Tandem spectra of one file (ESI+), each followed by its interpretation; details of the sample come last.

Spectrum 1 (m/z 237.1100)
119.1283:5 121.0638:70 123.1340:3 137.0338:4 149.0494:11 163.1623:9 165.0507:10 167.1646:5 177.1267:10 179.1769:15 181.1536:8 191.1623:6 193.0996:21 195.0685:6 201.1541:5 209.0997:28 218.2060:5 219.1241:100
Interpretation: Ion formula C13H17O4+; adduct and structure open. A better scan would help confirm this. Much of the strong signal is not assigned to this ion. It comes off at 516 s.

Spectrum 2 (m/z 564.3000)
287.1270:35[C17H19O4+] 301.1544:62 429.2369:4 487.2900:100[C25H43O9+ (loss of CH3NO3)] 488.4215:3 546.6612:14 547.3553:36
Interpretation: Ion C26H46NO12+, likely [M+NH4]+ of C26H42O12; structure open. Likely class: Carboxylic acids and derivatives. A better scan would help confirm this. Estimated probability 0.89. It comes off at 525 s.

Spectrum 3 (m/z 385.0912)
119.0489:4[C8H7O+] 149.0229:19[C8H5O3+] 175.0385:5[C10H7O3+] 193.0488:22[C10H9O4+] 219.0645:2 341.0646:59[C18H13O7+ (loss of C2H4O)] 359.0750:25[C18H15O8+ (loss of C2H2)] 385.0908:100[C20H17O8+ precursor]
Interpretation: Tentatively O=C1OCCOC(=O)c2ccc(cc2)C(=O)OCCOC(=O)c2ccc1cc2 or a related isomer (C20H16O8, [M+H]+). Estimated probability 0.51. It comes off at 525 s.
Possible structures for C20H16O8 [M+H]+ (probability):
O=C1OCCOC(=O)c2ccc(cc2)C(=O)OCCOC(=O)c2ccc1cc2 (0.36)
O=C1OCCOC(=O)c2cccc(c2)C(=O)OCCOC(=O)c2cccc1c2 (0.05)
something else (0.59)

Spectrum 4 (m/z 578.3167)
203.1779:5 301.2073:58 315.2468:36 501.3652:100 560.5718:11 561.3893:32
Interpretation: Ion formula C27H48NO12+; adduct and structure open. A better scan would help confirm this. Much of the strong signal is not assigned to this ion. It comes off at 557 s.

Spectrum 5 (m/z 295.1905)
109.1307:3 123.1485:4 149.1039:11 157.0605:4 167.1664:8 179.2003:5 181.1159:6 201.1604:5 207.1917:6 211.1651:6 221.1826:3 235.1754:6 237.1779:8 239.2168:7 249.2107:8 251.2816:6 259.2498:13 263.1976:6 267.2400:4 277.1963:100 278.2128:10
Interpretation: Best ion formula, uncertain: C17H27O4+. A better scan would help confirm this. Much of the strong signal is not assigned to this ion. It comes off at 561 s.

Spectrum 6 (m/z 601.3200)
101.0594:15[C5H9O2+] 102.0911:7 111.0437:52[C6H7O2+] 129.0542:56[C6H9O3+] 147.0646:10[C6H11O4+] 183.1008:45[C10H15O3+] 201.1112:100[C10H17O4+] 255.1581:19[C14H23O4+] 311.1479:4[C16H23O6+] 329.1578:5[C16H25O7+] 401.2156:7[C20H33O8+]
Interpretation: [M+H]+ of C30H48O12; probably (AA-BD)3 cyclic, O=C1CCCCC(=O)OCCCCOC(=O)CCCCC(=O)OCCCCOC(=O)CCCCC(=O)OCCCCO1 or a near isomer. Likely class: Carboxylic acids and derivatives. Estimated probability 0.77. It comes off at 578 s.
Possible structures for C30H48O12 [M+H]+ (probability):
(AA-BD)3 cyclic, O=C1CCCCC(=O)OCCCCOC(=O)CCCCC(=O)OCCCCOC(=O)CCCCC(=O)OCCCCO1 (0.40)
something else (0.60)

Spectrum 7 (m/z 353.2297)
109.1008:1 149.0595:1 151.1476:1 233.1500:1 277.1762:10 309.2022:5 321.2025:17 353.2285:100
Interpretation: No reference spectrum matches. No formula scored well. Mass differences fit CH4O to 321.2025. Fragments with one fitting formula: 151.1476 C11H19+. It comes off at 585 s.

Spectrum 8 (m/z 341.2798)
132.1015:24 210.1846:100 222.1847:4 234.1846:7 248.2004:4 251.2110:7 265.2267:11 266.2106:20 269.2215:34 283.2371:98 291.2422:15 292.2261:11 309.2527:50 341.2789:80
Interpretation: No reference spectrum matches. Candidate ion formulas, none certain: C19H37N2O3+ (score 0.70, explains 96%). If right, neutral C19H36N2O3, [M+H]+. If C19H37N2O3+: peaks explained: 309.2527 C18H33N2O2+, 292.2261 C18H30NO2+, 291.2422 C18H31N2O+, 283.2371 C16H31N2O2+, 269.2215 C15H29N2O2+, 266.2106 C16H28NO2+, 265.2267 C16H29N2O+, 251.2110 C15H27N2O+, 210.1846 C13H24NO+, 132.1015 C6H14NO2+. Mass differences fit CH4O to 309.2527. It comes off at 588 s.

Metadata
Organism or sample type: Homo sapiens
Acquired on: LTQ Orbitrap Velos
Time: 0 h
Method: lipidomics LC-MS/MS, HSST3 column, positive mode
Treatment: icMERS-CoV infection
Material: primary lung fibroblasts
Dataset: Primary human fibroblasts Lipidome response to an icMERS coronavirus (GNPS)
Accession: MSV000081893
